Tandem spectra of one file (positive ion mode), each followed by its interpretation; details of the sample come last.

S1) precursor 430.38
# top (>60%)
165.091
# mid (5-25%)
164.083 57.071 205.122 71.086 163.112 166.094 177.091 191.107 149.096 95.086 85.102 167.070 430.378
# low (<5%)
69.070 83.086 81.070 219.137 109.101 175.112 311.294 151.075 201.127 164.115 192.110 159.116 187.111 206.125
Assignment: Low-mass fragments fit 95.086 C7H11+, 85.102 C6H13+, 71.086 C5H11+, 57.071 C4H9+. No formula scored well. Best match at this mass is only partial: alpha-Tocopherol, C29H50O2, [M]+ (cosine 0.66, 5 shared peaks). tR 582 s.

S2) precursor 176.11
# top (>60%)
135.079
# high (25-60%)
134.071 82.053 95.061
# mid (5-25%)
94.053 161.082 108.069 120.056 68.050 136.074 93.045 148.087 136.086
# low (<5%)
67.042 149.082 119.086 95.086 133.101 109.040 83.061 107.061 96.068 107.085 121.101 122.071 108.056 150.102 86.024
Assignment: No formula scored well. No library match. tR 586 s.

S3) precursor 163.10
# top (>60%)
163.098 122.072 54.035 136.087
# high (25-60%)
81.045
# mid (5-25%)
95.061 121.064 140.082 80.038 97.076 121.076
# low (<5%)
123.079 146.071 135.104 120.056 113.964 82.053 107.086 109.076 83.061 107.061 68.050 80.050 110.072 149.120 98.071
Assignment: Low-mass fragments fit 95.061 C5H7N2+, 81.045 C4H5N2+, 54.035 C3H4N+. No formula scored well. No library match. tR 583 s.

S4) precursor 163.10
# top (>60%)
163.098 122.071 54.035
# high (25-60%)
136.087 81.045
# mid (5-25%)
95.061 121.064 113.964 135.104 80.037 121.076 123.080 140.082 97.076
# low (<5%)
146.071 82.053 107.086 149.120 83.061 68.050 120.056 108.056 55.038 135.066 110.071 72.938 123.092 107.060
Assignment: Low-mass fragments fit 121.076 C7H9N2+, 95.061 C5H7N2+, 81.045 C4H5N2+, 54.035 C3H4N+. No formula scored well. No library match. tR 586 s.

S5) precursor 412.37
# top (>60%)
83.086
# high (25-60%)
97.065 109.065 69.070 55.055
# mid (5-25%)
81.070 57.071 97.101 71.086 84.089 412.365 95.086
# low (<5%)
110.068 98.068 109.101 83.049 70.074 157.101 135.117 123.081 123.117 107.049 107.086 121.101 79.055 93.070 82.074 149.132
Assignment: Low-mass fragments fit 109.065 C7H9O+, 97.101 C7H13+, 97.065 C6H9O+, 95.086 C7H11+, 83.086 C6H11+, 81.070 C6H9+, 71.086 C5H11+, 69.070 C5H9+, 57.071 C4H9+, 55.055 C4H7+. No formula scored well. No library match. tR 584 s.

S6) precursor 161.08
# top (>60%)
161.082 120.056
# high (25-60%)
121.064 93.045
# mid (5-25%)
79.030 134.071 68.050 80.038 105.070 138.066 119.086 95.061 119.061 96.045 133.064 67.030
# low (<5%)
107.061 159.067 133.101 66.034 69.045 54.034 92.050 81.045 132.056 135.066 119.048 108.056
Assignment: Low-mass fragments fit 107.061 C6H7N2+, 96.045 C5H6NO+, 95.061 C5H7N2+, 93.045 C5H5N2+, 79.030 C4H3N2+, 68.050 C4H6N+, 67.030 C3H3N2+, 66.034 C4H4N+. No formula scored well. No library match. tR 581 s.

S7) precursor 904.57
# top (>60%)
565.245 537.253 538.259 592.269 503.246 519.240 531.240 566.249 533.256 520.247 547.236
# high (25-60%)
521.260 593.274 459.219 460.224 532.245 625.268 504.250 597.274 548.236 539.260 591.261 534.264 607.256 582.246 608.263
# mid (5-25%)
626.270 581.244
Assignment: Tentative composition C55H75N4O7+. Class: Tetrapyrroles and derivatives. The selected precursor is its M+1 isotope peak. Confidence 0.76. tR 587 s.

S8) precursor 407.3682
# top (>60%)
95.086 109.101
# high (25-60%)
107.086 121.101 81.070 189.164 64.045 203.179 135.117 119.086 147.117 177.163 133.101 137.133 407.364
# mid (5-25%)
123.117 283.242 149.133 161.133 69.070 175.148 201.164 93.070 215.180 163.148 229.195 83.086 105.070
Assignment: Low-mass fragments fit 163.148 C12H19+, 161.133 C12H17+, 149.133 C11H17+, 147.117 C11H15+, 137.133 C10H17+, 119.086 C9H11+, 109.101 C8H13+, 107.086 C8H11+, 105.070 C8H9+, 95.086 C7H11+, 93.070 C7H9+, 83.086 C6H11+, 81.070 C6H9+, 69.070 C5H9+. No formula scored well. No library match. tR 581 s.

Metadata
Organism: Euphorbiaceae
Acquired on: Q-Exactive Plus
Preparation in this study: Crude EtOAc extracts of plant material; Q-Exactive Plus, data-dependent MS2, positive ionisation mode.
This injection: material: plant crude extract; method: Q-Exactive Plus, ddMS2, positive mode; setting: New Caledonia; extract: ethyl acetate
Title: New Caledonian Euphorbiaceae part1
